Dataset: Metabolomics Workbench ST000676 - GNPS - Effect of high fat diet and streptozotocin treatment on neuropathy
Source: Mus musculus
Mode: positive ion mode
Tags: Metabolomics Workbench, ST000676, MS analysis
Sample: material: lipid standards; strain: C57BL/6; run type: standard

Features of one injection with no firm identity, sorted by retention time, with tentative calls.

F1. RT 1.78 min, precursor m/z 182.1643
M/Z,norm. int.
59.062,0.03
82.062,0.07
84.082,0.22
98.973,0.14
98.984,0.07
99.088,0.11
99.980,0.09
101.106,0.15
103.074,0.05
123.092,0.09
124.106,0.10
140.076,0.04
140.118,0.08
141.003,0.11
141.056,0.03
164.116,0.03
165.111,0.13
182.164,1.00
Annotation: Mass differences fit C3H6 to 140.118, C3H9N to 123.092. Low-mass fragments fit 123.092 C7H11N2+, 101.106 C5H13N2+. No formula scored well. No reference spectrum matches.

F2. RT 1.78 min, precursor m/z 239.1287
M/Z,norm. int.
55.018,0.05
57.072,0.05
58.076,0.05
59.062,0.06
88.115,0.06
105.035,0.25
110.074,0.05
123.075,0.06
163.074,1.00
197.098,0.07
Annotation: C13H19O4+; most likely C13H18O4 as [M+H]+. No structure assigned. Likely class: Benzene and substituted derivatives. This scan alone may not settle the call.
Chance of each structure for C13H18O4 [M+H]+: 0.29 1-(2-hydroxypropoxy)propan-2-yl benzoate, CC(O)COCC(C)OC(=O)c1ccccc1; 0.10 3-(3-hydroxypropoxy)propyl benzoate, O=C(OCCCOCCCO)c1ccccc1; 0.05 2-(2-hydroxypropoxy)propyl benzoate, CC(O)COC(C)COC(=O)c1ccccc1; 0.05 1-(1-hydroxypropan-2-yloxy)propan-2-yl benzoate, CC(CO)OCC(C)OC(=O)c1ccccc1; 0.03 2-(1-hydroxypropan-2-yloxy)propyl benzoate, CC(CO)OC(C)COC(=O)c1ccccc1; 0.48 not listed
Annotated peaks: 163.074 C10H11O2+ (C3H8O2 lost); 55.018 C3H3O+

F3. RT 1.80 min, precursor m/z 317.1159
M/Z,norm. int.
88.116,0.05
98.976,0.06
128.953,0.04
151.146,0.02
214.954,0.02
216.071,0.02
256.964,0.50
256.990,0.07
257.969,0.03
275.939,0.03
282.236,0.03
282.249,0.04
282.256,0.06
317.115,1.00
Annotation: Best ion formula, uncertain: C16H22KO4+. This ion alone may not settle the call.

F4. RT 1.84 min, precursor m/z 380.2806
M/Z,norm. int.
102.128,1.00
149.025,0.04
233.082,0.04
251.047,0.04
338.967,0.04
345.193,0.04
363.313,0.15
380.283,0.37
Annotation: Low-mass fragments fit 102.128 C6H16N+. Ranked ion formulas (unconfirmed): C22H38NO4+ (score 0.22, explains 39%). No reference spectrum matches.

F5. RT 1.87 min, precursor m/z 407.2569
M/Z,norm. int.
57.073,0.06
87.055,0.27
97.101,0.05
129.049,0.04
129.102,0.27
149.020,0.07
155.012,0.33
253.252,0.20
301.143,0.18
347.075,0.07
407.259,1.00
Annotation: Low-mass fragments fit 97.101 C7H13+, 87.055 C3H7N2O+. No formula scored well. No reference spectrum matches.

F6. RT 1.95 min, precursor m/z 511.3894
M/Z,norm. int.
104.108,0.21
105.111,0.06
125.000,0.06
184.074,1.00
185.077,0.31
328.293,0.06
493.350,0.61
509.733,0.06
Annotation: C25H56N2O6P+; most likely C25H52NO6P as [M+NH4]+. No structure assigned. Likely class: Glycerophospholipids.
Annotated peaks: 125.000 C2H6O4P+; 104.108 C5H14NO+

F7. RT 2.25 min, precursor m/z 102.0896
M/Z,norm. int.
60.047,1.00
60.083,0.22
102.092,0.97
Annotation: Best ion formula, uncertain: C5H12NO+.

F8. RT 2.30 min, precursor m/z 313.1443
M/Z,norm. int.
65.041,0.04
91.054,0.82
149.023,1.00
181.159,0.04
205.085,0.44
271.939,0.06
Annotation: Likely Benzyl butyl phthalate, CCCCOC(=O)c1ccccc1C(=O)OCc1ccccc1 or a close isomer (C19H20O4, [M+H]+). Likely class: Benzene and substituted derivatives.
Chance of each structure for C19H20O4 [M+H]+: 0.72 Benzyl butyl phthalate, CCCCOC(=O)c1ccccc1C(=O)OCc1ccccc1; 0.28 not listed
Annotated peaks: 205.085 C12H13O3+; 149.023 C8H5O3+; 91.054 C7H7+

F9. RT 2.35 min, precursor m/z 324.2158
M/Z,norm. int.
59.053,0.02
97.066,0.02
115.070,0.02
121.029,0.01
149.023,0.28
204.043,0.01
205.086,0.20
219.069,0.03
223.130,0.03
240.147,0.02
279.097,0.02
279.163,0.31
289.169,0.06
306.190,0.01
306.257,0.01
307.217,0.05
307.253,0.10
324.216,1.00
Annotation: Ion formula C18H30NO4+; adduct and structure open. This scan alone may not settle the call.

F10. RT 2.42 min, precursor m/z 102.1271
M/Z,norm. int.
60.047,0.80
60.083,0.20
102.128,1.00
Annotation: Best ion formula, uncertain: C6H16N+.

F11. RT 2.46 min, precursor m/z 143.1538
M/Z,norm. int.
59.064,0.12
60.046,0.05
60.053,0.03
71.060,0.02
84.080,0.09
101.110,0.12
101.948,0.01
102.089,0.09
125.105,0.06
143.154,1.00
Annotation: Best ion formula, uncertain: C8H19N2+. This ion alone may not settle the call.

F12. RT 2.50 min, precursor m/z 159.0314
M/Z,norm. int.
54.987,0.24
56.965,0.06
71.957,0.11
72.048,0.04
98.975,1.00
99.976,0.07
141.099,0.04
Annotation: Likely inorganic or metal-containing ion.

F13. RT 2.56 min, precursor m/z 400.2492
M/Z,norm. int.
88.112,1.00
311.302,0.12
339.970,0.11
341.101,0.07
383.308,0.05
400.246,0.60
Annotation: Best ion formula, uncertain: C22H35NNaO4+. This ion alone may not settle the call.
Annotated peaks: 400.246 C22H35NNaO4+ precursor; 88.112 C5H14N+

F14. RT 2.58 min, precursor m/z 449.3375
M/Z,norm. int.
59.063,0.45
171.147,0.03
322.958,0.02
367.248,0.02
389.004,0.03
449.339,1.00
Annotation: Best ion formula, uncertain: C26H45N2O4+. This ion alone may not settle the call.

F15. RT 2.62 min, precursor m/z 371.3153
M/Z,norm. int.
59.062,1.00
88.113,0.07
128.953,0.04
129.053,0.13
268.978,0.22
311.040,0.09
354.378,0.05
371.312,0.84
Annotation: Best ion formula, uncertain: C22H43O4+. This scan alone may not settle the call.

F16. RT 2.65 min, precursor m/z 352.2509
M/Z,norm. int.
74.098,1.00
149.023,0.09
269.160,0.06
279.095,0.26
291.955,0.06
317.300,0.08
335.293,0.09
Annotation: Ion formula C20H34NO4+; adduct and structure open. This scan alone may not settle the call.

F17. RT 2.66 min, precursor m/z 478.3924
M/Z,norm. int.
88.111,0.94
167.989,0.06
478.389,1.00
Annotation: Best ion formula, uncertain: C29H52NO4+.
Annotated peaks: 478.389 C29H52NO4+ precursor; 88.111 C5H14N+

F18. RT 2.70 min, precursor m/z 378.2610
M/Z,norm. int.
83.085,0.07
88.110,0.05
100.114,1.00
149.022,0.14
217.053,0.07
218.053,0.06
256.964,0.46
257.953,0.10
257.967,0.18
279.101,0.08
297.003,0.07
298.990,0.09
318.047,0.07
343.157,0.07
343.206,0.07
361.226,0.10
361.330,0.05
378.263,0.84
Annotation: Best ion formula, uncertain: C22H36NO4+. This scan alone may not settle the call.

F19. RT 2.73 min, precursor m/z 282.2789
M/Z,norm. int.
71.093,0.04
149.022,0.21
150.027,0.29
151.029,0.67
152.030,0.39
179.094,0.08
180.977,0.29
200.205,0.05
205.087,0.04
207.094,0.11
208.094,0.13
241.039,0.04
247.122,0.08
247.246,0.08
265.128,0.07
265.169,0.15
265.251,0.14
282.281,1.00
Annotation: Ion formula C18H36NO+; adduct and structure open. This scan alone may not settle the call. Some main peaks are unassigned, so the spectrum may be mixed.

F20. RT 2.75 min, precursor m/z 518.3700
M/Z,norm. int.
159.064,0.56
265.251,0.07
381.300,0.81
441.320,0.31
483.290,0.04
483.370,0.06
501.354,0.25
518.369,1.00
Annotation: Tentatively 2,3-diacetyloxypropyl 12-acetyloxyoctadecanoate, CCCCCCC(CCCCCCCCCCC(=O)OCC(COC(C)=O)OC(C)=O)OC(C)=O or a related isomer (C27H48O8, [M+NH4]+).
Chance of each structure for C27H48O8 [M+NH4]+: 0.39 2,3-diacetyloxypropyl 12-acetyloxyoctadecanoate, CCCCCCC(CCCCCCCCCCC(=O)OCC(COC(C)=O)OC(C)=O)OC(C)=O; 0.07 1,3-diacetyloxypropan-2-yl 12-acetyloxyoctadecanoate, CCCCCCC(CCCCCCCCCCC(=O)OC(COC(C)=O)COC(C)=O)OC(C)=O; 0.04 2,3-diacetyloxypropyl 10-acetyloxyoctadecanoate, CCCCCCCCC(CCCCCCCCC(=O)OCC(COC(C)=O)OC(C)=O)OC(C)=O; 0.50 not listed
Annotated peaks: 518.369 C27H52NO8+ precursor; 441.320 C25H45O6+ (C2H7NO2 lost); 381.300 C23H41O4+; 265.251 C18H33O+; 159.064 C7H11O4+

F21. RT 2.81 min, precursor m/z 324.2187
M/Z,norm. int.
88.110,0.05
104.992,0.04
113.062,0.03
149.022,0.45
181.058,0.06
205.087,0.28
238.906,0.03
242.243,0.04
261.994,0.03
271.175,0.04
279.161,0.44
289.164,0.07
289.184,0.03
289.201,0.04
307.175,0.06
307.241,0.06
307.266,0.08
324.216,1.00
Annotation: Best ion formula, uncertain: C18H30NO4+. This scan alone may not settle the call.
Annotated peaks: 324.216 C18H30NO4+ precursor; 279.161 C16H23O4+ (C2H7N lost); 149.022 C8H5O3+

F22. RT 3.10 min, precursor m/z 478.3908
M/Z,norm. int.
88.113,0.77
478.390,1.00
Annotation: Best ion formula, uncertain: C29H52NO4+. Likely class: Steroids and steroid derivatives.
Annotated peaks: 478.390 C29H52NO4+ precursor; 88.113 C5H14N+

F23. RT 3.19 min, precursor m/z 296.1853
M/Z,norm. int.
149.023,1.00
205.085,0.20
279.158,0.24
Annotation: Tentatively Dibutyl phthalate, CCCCOC(=O)c1ccccc1C(=O)OCCCC or a related isomer (C16H22O4, [M+NH4]+). Likely class: Benzene and substituted derivatives.
Chance of each structure for C16H22O4 [M+NH4]+: 0.53 Dibutyl phthalate, CCCCOC(=O)c1ccccc1C(=O)OCCCC; 0.03 Diisobutyl phthalate, CC(C)COC(=O)c1ccccc1C(=O)OCC(C)C; 0.44 not listed
Annotated peaks: 279.158 C16H23O4+ (NH3 lost); 149.023 C8H5O3+

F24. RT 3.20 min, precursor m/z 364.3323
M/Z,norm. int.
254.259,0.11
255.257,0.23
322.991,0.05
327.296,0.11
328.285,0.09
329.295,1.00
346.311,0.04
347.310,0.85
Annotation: Best ion formula, uncertain: C22H42N3O+. This ion alone may not settle the call.
Annotated peaks: 329.295 C22H37N2+ (H2O + NH3 lost); 254.259 C15H32N3+

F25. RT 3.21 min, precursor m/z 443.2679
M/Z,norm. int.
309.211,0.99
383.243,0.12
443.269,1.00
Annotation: Mass differences fit C2H4O2 to 383.243. Ranked ion formulas (unconfirmed): C20H45O6P2+ (score 0.13, explains 100%). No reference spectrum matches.
